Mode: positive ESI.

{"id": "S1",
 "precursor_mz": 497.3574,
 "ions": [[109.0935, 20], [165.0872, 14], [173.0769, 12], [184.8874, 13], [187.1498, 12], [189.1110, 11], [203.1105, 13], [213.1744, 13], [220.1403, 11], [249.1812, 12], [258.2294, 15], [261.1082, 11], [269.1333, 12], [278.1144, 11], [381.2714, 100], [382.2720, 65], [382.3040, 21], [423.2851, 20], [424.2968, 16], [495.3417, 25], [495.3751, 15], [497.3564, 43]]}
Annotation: Ion formula probably C30H50NaO4+. This scan alone may not settle the call. Much of the strong signal is not assigned to this ion. Elutes at 9.1 min.

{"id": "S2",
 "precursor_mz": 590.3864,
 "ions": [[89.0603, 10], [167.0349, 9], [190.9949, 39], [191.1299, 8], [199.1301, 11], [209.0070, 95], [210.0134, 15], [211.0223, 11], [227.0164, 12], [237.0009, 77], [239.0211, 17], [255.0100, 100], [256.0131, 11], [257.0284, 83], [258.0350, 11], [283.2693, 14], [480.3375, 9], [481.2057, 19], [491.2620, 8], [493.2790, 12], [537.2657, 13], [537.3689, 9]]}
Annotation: By mass alone: 89.0603 C4H9O2+. Elutes at 9.2 min.

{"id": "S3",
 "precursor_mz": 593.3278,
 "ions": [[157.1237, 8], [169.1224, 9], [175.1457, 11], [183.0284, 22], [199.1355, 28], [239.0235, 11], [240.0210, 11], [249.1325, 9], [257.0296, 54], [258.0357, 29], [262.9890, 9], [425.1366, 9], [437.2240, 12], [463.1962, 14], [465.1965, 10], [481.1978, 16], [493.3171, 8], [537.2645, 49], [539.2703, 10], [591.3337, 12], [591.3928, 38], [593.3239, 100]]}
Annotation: Precursor loses C4H8 to 537.2645. By mass alone: 169.1224 C10H17O2+. Elutes at 9.2 min.

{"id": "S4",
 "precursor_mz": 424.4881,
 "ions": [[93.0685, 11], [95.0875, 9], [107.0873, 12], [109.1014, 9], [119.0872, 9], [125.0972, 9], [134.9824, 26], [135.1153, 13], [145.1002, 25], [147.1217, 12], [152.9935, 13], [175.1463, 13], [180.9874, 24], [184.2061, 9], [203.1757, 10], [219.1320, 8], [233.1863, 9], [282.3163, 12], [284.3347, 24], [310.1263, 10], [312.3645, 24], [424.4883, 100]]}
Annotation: Ion formula probably C29H62N+. This scan alone may not settle the call. Elutes at 9.2 min.

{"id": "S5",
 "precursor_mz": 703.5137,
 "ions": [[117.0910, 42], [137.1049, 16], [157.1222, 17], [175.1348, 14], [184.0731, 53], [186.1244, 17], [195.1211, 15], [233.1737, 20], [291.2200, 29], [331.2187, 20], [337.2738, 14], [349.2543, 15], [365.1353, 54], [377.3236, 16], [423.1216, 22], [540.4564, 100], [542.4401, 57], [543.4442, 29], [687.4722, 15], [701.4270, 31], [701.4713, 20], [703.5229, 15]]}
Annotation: By mass alone: 157.1222 C9H17O2+, 117.0910 C6H13O2+. Elutes at 9.3 min.

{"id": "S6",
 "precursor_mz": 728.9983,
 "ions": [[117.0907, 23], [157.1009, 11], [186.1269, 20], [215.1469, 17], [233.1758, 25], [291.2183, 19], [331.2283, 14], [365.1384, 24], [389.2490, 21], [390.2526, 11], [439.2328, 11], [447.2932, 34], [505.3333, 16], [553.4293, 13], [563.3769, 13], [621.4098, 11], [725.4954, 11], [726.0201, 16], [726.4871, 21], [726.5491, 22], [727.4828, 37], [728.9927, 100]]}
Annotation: By mass alone: 157.1009 C12H13+, 117.0907 C6H13O2+. Elutes at 9.3 min.

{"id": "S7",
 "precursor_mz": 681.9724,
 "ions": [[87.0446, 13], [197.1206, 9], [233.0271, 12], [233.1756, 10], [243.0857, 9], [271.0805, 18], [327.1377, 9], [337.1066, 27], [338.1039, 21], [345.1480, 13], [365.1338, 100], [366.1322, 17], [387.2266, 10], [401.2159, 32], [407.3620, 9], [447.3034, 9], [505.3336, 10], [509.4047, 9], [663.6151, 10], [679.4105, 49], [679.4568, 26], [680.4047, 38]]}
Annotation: By mass alone: 87.0446 C4H7O2+. Elutes at 9.3 min.

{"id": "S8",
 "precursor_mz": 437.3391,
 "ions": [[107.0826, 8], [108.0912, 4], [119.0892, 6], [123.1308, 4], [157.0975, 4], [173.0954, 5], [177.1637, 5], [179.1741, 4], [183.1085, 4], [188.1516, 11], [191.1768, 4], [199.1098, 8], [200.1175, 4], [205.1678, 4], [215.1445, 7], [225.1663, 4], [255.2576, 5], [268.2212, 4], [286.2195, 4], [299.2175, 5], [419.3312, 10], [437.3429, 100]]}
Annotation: Ion formula probably C30H45O2+. Elutes at 9.4 min.

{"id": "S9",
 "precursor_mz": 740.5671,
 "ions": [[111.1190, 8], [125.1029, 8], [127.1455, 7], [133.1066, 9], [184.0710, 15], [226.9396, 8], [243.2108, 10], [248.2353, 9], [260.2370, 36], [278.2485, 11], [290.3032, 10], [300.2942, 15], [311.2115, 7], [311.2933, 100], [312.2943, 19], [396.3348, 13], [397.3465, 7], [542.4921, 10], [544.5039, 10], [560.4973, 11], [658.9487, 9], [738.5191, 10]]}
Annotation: Ion formula probably C42H78NO9+. This scan alone may not settle the call. Elutes at 9.4 min.
Assigned peaks: 243.2108 C18H27+; 248.2353 C17H30N+; 260.2370 C18H30N+; 278.2485 C18H32NO+; 311.2933 C20H39O2+; 397.3465 C28H45O+; 542.4921 C36H64NO2+

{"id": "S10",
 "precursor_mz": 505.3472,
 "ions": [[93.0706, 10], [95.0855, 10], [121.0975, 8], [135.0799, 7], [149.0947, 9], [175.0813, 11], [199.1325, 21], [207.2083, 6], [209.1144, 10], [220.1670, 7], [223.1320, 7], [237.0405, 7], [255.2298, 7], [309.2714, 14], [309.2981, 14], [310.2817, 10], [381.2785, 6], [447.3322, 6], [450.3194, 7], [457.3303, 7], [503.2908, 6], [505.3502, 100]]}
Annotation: Ion formula probably C28H50NaO6+. This scan alone may not settle the call. Elutes at 9.4 min.
Assigned peaks: 93.0706 C7H9+; 95.0855 C7H11+; 135.0799 C9H11O+; 149.0947 C10H13O+; 199.1325 C11H19O3+; 209.1144 C10H18NaO3+; 223.1320 C13H19O3+; 255.2298 C16H31O2+; 381.2785 C26H37O2+; 505.3502 precursor

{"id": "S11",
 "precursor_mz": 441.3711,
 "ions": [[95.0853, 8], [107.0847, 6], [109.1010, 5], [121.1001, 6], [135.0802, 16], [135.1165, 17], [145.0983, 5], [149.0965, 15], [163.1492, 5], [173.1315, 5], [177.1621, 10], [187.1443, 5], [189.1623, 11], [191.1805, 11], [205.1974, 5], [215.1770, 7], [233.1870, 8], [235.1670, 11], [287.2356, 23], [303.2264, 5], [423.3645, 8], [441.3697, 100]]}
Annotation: Tentatively 11-oxo-alpha-amyrin, CC1CCC2(C)CCC3(C)C(=CC(=O)C4C5(C)CCC(O)C(C)(C)C5CCC43C)C2C1C or a related isomer (C30H48O2, [M+H]+). Elutes at 9.4 min.

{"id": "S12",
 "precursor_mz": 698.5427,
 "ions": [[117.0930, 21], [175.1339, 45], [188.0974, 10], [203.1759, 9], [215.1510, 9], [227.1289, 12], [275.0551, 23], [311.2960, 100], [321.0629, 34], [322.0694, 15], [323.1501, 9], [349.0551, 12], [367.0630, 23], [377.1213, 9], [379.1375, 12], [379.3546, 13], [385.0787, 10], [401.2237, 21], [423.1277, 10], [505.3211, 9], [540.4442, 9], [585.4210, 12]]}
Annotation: Ion formula probably C36H76NO11+. This scan alone may not settle the call. Elutes at 9.4 min.

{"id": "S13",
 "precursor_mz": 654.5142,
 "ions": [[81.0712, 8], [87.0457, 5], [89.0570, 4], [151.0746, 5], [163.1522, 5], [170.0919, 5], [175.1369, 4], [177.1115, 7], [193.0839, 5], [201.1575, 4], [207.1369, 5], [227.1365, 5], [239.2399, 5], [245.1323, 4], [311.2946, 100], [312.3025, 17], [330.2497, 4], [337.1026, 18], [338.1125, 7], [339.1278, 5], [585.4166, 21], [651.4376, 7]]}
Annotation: Likely formula C34H68O10 ([M+NH4]+, ion C34H72NO10+). Elutes at 9.5 min.
Structure candidates for C34H68O10 [M+NH4]+, most likely first: CCCCCCCCCCCCCCCCCC(=O)OCCOCCOCCOCCOCCOCCOCCOCCO, p=0.38; CC(C)CCCCCCCCCCCCCCC(=O)OCCOCCOCCOCCOCCOCCOCCOCCO, p=0.04; other, p=0.58
Assigned peaks: 151.0746 C9H11O2+; 207.1369 C13H19O2+; 245.1323 C19H17+; 311.2946 C20H39O2+

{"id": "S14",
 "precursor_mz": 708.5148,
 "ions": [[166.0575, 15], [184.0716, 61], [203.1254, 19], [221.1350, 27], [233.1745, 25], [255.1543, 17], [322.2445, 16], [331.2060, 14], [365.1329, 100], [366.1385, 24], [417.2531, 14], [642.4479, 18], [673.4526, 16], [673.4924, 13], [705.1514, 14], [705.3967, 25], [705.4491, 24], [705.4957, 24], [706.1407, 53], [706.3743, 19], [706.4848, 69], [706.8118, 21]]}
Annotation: Ion formula probably C37H75NO9P+. Elutes at 9.6 min.

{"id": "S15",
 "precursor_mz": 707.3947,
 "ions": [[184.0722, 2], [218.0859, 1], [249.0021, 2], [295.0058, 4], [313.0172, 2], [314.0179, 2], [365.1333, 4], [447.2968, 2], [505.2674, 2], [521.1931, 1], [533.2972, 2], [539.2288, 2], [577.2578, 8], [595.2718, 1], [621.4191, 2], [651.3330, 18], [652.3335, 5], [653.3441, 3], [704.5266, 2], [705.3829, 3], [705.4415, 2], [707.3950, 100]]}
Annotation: Precursor loses C4H8 to 651.3330. Elutes at 9.6 min.

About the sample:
Species: Homo sapiens
Instrument: maXis
Study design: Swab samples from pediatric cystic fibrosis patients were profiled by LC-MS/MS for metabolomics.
Method: maXis LC-MS/MS
Clinical group: pediatric cystic fibrosis
Title: Pediatric CF samples
Keywords: Cystic fibrosis, pediatric
